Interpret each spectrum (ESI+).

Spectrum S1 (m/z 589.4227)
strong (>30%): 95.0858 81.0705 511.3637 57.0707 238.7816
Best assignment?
Tentative composition C32H62O7P+. A better scan would help confirm this. It comes off at 1276 s.
Assigned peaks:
- 95.0858 = C7H11+
- 81.0705 = C6H9+
- 57.0707 = C4H9+

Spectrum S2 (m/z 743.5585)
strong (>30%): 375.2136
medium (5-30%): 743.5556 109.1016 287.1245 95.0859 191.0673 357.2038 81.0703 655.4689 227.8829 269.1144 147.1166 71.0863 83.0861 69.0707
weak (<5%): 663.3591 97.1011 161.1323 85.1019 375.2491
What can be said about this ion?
Tentative composition C47H76NaO5+. It comes off at 1283 s.

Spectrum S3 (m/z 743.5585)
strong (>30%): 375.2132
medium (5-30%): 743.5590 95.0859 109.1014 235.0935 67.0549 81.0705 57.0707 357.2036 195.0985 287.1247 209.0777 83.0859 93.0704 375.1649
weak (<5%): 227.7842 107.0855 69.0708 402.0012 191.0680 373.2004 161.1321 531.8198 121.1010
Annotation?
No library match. No confident formula. Fragments with one fitting formula: 109.1014 C8H13+, 95.0859 C7H11+, 93.0704 C7H9+, 83.0859 C6H11+, 81.0705 C6H9+, 67.0549 C5H7+. It comes off at 1293 s.

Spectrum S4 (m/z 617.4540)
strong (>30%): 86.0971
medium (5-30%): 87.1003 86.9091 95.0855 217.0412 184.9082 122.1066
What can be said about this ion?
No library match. No confident formula. Fragments with one fitting formula: 95.0855 C7H11+, 86.0971 C5H12N+. Possible markers: 86.0971 (leucine or isoleucine immonium). It comes off at 1310 s.

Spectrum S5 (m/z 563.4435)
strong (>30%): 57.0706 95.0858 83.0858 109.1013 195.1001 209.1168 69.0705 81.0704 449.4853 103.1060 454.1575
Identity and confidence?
Ion C36H60NaO3+, likely [M+Na]+ of C36H60O3; structure open. Likely class: Steroids and steroid derivatives. A better scan would help confirm this. It comes off at 1290 s.
Chance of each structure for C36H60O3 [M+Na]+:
- CC(=O)CCCCCCC(=O)OC1CCC2(C)C(=CCC3C2CCC2(C)C(C(C)CCCC(C)C)CCC32)C1, p=0.12
- CC(C)CCCC(C)C1CCC2C3CC=C4CC(OC(=O)CCCCCCCC=O)CCC4(C)C3CCC12C, p=0.11
- none of these, p=0.77
Assigned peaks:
- 195.1001 = C9H16NaO3+
- 109.1013 = C8H13+
- 95.0858 = C7H11+
- 83.0858 = C6H11+
- 81.0704 = C6H9+
- 69.0705 = C5H9+
- 57.0706 = C4H9+

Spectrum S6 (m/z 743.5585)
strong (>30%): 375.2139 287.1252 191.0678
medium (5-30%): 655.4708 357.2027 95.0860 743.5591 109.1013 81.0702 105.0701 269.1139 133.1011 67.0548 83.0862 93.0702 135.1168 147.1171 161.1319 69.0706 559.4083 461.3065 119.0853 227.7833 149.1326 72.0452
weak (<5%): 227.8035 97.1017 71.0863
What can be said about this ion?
Tentative composition C47H76NaO5+. It comes off at 1274 s.

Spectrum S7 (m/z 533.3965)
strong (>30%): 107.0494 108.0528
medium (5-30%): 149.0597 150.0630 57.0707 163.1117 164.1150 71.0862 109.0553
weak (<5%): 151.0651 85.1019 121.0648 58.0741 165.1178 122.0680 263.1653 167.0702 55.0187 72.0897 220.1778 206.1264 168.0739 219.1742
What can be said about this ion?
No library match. No confident formula. Fragments with one fitting formula: 107.0494 C7H7O+, 71.0862 C5H11+. It comes off at 1300 s.

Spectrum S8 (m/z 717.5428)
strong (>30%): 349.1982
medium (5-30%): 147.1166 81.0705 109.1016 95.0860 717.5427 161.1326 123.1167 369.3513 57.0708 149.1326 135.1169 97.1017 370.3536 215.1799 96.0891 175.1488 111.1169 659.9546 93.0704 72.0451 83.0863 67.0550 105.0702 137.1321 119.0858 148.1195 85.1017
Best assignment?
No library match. No confident formula. Fragments with one fitting formula: 149.1326 C11H17+, 119.0858 C9H11+, 111.1169 C8H15+, 109.1016 C8H13+, 105.0702 C8H9+, 97.1017 C7H13+, 95.0860 C7H11+, 93.0704 C7H9+, 85.1017 C6H13+, 83.0863 C6H11+, 81.0705 C6H9+, 72.0451 C3H6NO+. It comes off at 1278 s.

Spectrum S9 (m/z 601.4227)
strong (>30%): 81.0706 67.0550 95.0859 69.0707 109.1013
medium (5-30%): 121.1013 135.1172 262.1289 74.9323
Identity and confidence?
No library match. No confident formula. Fragments with one fitting formula: 135.1172 C10H15+, 121.1013 C9H13+, 109.1013 C8H13+, 95.0859 C7H11+, 81.0706 C6H9+. It comes off at 1276 s.

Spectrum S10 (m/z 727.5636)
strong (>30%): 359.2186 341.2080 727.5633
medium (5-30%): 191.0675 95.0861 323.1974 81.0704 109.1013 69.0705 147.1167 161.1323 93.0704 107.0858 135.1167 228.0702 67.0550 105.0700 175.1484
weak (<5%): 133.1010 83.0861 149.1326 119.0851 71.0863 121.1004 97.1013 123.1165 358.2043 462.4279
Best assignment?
Tentative composition C47H76NaO4+. It comes off at 1287 s.

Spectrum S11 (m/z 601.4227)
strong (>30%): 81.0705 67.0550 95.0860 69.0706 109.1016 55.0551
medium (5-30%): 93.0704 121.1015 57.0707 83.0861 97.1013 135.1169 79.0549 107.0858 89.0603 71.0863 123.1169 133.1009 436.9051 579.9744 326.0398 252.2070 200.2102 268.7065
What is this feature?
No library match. No confident formula. Fragments with one fitting formula: 123.1169 C9H15+, 121.1015 C9H13+, 109.1016 C8H13+, 107.0858 C8H11+, 97.1013 C7H13+, 95.0860 C7H11+, 93.0704 C7H9+, 89.0603 C4H9O2+, 83.0861 C6H11+, 81.0705 C6H9+, 79.0549 C6H7+, 71.0863 C5H11+, 69.0706 C5H9+. Possible markers: 89.0603 (polyethylene glycol unit). It comes off at 1272 s.

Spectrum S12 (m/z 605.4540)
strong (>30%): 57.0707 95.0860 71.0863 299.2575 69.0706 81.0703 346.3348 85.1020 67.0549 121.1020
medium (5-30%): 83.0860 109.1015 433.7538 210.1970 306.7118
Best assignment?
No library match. No confident formula. Fragments with one fitting formula: 121.1020 C9H13+, 109.1015 C8H13+, 95.0860 C7H11+, 85.1020 C6H13+, 83.0860 C6H11+, 81.0703 C6H9+, 71.0863 C5H11+, 69.0706 C5H9+, 67.0549 C5H7+. It comes off at 1281 s.

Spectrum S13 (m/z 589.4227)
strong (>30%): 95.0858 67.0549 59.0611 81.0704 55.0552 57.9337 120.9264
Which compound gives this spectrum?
[M+H-H2O]+ of C32H63O8P; a weak lead is CCCCCCCCCCCCCC(=O)OCC(COP(=O)(O)OC)OC(=O)CCCCCCCCCCCCC or something close to it. A better scan would help confirm this. It comes off at 1301 s.
Assigned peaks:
- 95.0858 = C7H11+
- 81.0704 = C6H9+
- 67.0549 = C5H7+
- 55.0552 = C4H7+

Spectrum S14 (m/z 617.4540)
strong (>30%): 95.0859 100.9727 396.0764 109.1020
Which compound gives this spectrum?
Tentative composition C34H66O7P+. It comes off at 1272 s.
Assigned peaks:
- 109.1020 = C8H13+
- 95.0859 = C7H11+

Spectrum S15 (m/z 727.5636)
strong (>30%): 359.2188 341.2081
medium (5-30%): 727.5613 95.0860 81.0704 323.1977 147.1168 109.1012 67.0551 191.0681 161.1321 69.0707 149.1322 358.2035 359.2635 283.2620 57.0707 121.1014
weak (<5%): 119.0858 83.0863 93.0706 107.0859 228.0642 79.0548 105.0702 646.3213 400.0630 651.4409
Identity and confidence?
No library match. No confident formula. Fragments with one fitting formula: 121.1014 C9H13+, 109.1012 C8H13+, 95.0860 C7H11+, 81.0704 C6H9+. It comes off at 1292 s.

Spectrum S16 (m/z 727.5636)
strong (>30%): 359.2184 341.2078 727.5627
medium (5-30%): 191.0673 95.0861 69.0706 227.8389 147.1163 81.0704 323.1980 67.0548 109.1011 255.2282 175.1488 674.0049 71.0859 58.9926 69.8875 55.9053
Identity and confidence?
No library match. No confident formula. Fragments with one fitting formula: 95.0861 C7H11+, 81.0704 C6H9+, 71.0859 C5H11+, 69.0706 C5H9+, 67.0548 C5H7+. It comes off at 1278 s.

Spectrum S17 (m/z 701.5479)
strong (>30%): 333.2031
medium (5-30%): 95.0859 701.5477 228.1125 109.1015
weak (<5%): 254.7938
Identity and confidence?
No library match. No confident formula. Fragments with one fitting formula: 109.1015 C8H13+, 95.0859 C7H11+. It comes off at 1292 s.

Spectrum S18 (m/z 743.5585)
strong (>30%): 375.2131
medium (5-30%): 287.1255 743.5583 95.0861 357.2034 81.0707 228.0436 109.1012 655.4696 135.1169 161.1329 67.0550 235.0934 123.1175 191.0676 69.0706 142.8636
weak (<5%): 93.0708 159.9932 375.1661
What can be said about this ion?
Tentative composition C47H76NaO5+. It comes off at 1288 s.

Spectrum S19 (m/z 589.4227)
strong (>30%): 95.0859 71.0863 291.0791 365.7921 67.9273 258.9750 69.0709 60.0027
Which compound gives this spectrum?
Tentative composition C32H62O7P+. It comes off at 1305 s.

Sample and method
Species: Homo sapiens
Mass spectrometer: Q Exactive Plus
Run details: clinical group: lean, no diabetes; material: blood plasma; extract: MTBE/methanol
Data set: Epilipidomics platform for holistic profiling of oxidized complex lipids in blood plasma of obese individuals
